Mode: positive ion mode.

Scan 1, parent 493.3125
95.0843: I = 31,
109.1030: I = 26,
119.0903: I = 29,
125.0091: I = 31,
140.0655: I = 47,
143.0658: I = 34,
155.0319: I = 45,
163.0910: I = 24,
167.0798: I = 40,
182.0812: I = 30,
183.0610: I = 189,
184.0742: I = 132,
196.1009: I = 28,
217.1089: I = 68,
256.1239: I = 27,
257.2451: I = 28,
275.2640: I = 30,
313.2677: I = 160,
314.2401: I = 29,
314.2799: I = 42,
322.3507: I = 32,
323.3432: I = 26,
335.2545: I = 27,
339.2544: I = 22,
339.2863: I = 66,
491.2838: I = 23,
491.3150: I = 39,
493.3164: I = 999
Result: Unknown. RT 440 s.

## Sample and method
Source given for the study: animalia
Instrument: maXis
Preparation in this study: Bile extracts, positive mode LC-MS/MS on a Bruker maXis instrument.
Method: positive mode LC-MS/MS, maXis
Material: bile
Study: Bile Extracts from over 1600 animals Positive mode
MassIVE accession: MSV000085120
